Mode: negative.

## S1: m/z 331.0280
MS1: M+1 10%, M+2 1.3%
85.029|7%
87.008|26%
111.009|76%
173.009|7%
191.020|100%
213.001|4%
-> Fragments with one fitting formula: 173.009 C6H5O6-, 111.009 C5H3O3-, 87.008 C3H3O3-, 85.029 C4H5O2-. Elutes at 2.3 min. CE 30.

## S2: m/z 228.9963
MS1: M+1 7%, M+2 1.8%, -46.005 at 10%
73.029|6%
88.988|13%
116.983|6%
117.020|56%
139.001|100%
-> Fragments with one fitting formula: 117.020 C4H5O4-, 73.029 C3H5O2-. Elutes at 2.3 min. CE 30.

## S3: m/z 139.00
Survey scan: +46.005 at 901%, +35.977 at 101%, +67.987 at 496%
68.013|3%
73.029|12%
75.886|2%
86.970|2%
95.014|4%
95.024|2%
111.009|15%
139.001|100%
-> Not annotated. Elutes at 2.3 min. CE 30.

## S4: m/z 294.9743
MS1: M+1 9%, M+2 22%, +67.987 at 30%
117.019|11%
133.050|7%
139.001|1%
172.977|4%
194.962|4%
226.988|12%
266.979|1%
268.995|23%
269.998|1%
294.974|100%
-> No confident match or formula. Elutes at 2.3 min. CE 30.

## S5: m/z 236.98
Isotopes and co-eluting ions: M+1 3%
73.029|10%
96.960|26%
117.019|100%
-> Fragments with one fitting formula: 117.019 C4H5O4-, 73.029 C3H5O2-. Elutes at 2.3 min. CE 30.

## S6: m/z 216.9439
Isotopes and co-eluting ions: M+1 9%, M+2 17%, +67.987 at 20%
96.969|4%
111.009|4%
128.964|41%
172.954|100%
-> Reads as inorganic or metal-containing ion. Confidence 0.80. Elutes at 2.4 min. CE 30.

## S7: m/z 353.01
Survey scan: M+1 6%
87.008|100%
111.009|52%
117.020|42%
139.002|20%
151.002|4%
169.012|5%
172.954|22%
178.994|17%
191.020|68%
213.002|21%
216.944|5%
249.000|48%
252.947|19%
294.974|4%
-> Fragments with one fitting formula: 117.020 C4H5O4-, 111.009 C5H3O3-, 87.008 C3H3O3-. Elutes at 2.4 min. CE 30.

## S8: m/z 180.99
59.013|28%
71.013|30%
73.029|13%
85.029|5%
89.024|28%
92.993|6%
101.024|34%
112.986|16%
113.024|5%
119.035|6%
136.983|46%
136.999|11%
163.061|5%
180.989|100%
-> Fragments with one fitting formula: 113.024 C5H5O3-, 101.024 C4H5O3-, 89.024 C3H5O3-, 73.029 C3H5O2-. The spectrum may be mixed. Elutes at 2.4 min. CE 30.

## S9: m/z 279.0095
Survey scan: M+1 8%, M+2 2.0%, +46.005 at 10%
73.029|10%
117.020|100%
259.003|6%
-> Not annotated. Elutes at 2.4 min. CE 30.

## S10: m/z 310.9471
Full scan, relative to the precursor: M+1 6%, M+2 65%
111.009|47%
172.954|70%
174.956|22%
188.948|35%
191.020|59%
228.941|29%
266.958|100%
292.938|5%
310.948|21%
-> Reads as inorganic or metal-containing ion. Confidence 0.65. Elutes at 2.4 min. CE 30.

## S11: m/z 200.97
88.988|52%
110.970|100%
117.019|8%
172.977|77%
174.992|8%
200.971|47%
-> Reads as inorganic or metal-containing ion. Confidence 0.80. The spectrum may be mixed. Elutes at 2.4 min. CE 30.

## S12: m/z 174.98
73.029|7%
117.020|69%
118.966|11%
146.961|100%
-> Unassigned. The spectrum may be mixed. Elutes at 2.4 min. CE 30.

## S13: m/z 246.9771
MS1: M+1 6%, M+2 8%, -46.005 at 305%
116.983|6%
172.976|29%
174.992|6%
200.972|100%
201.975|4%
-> Reads as inorganic or metal-containing ion. Confidence 0.65. Elutes at 2.4 min. CE 30.

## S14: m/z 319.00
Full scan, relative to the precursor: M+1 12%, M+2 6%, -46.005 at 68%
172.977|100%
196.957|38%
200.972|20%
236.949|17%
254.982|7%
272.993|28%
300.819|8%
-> Reads as inorganic or metal-containing ion. Confidence 0.80. Elutes at 2.4 min. CE 30.

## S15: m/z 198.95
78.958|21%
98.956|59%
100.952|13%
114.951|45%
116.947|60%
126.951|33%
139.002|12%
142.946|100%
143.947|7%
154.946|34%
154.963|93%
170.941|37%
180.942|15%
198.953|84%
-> Reads as inorganic or metal-containing ion. Confidence 0.65. The spectrum may be mixed. Elutes at 2.4 min. CE 30.

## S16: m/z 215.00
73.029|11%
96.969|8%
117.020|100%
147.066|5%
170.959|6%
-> Fragments with one fitting formula: 73.029 C3H5O2-. Elutes at 2.4 min. CE 30.

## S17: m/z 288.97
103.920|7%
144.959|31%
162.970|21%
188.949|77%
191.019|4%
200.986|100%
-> Reads as inorganic or metal-containing ion. Confidence 0.65. Elutes at 2.4 min. CE 30.

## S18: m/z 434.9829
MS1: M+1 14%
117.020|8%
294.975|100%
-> Reads as inorganic or metal-containing ion. Confidence 0.65. Elutes at 2.4 min. CE 30.

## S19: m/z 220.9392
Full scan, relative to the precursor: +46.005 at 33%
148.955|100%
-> Reads as inorganic or metal-containing ion. Confidence 0.80. Elutes at 2.4 min. CE 30.

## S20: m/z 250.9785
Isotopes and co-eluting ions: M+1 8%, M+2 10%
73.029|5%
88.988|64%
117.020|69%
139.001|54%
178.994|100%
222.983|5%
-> No confident match or formula. Elutes at 2.5 min. CE 30.

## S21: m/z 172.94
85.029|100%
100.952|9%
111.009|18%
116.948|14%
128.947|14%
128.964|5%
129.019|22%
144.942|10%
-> Not annotated. The spectrum may be mixed. Elutes at 2.5 min. CE 30.

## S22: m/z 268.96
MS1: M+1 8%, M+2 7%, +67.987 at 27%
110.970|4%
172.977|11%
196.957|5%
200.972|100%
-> Reads as inorganic or metal-containing ion. Confidence 0.80. Elutes at 2.5 min. CE 30.

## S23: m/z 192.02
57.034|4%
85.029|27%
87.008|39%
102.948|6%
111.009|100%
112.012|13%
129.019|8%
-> Fragments with one fitting formula: 129.019 C5H5O4-. Elutes at 2.5 min. CE 30.

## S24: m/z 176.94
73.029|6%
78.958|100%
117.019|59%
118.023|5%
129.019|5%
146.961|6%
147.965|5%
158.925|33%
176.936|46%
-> Reads as inorganic or metal-containing ion. Confidence 0.80. Elutes at 2.5 min. CE 30.

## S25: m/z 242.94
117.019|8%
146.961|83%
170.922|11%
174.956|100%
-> Reads as inorganic or metal-containing ion. Confidence 0.80. Elutes at 2.5 min. CE 30.

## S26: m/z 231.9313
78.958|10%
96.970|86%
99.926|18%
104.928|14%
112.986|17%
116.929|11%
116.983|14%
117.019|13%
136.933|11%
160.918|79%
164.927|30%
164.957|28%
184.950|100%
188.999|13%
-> Reads as inorganic or metal-containing ion. Confidence 0.65. Elutes at 2.5 min. CE 30.

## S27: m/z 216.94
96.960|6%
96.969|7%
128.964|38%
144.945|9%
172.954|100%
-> Reads as inorganic or metal-containing ion. Confidence 0.65. Elutes at 2.5 min. CE 30.

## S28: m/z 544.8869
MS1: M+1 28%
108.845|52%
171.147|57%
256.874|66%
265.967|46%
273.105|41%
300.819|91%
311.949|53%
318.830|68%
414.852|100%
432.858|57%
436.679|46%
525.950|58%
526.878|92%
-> Reads as inorganic or metal-containing ion. Confidence 0.80. Elutes at 2.5 min. CE 30.

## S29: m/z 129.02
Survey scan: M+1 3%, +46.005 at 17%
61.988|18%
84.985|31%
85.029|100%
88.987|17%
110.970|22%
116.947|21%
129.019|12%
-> Fragments with one fitting formula: 85.029 C4H5O2-. Elutes at 2.5 min. CE 30.

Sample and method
Organism: Zea mays
MS platform: Thermo Q Exactive Orbitrap
Run details: method: negative mode; time: 16 days after pollination; material: Maize kernel; treatment: control temperature (normal day / normal night); chromatography: Reversed phase; ACE Excel 2 C18-PFP (100 x 2.1mm, 2um)
Project: 2014 Biotron Experiment Metabolites
